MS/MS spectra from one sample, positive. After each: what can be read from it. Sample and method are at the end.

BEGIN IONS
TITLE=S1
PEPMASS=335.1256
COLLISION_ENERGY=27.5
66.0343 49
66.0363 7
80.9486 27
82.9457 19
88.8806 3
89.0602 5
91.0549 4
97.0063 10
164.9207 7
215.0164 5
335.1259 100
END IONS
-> Ion formula probably C19H20NaO4+. Another ion of the same compound would help confirm this. Retention 95 s.

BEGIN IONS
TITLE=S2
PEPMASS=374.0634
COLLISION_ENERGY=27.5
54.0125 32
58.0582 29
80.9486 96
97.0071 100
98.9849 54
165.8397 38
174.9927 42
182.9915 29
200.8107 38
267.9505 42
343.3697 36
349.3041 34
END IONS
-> Reads as inorganic or metal-containing ion. This scan alone may not settle the call. (p = 0.78). Retention 94 s.

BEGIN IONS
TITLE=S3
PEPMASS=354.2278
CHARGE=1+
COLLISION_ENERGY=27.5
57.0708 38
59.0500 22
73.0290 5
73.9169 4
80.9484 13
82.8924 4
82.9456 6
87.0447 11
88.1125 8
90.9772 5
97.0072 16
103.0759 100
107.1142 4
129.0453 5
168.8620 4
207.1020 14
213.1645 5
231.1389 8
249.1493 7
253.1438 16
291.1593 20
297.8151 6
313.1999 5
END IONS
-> Ion formula probably C19H32NO5+. (p = 0.82). Retention 93 s.
Peak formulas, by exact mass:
291.1593 C17H23O4+ (C2H9NO lost)
253.1438 C14H21O4+ (C5H11NO lost)
249.1493 C15H21O3+ (C4H11NO2 lost)
213.1645 C16H21+ (C3H11NO5 lost)
207.1020 C12H15O3+ (C7H17NO2 lost)
103.0759 C5H11O2+
87.0447 C4H7O2+
73.0290 C3H5O2+
59.0500 C3H7O+
57.0708 C4H9+

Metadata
Acquired on: Thermo Q Exactive Orbitrap
Sample: method: hexane phase; reversed phase C18; positive mode; run type: blank
Project: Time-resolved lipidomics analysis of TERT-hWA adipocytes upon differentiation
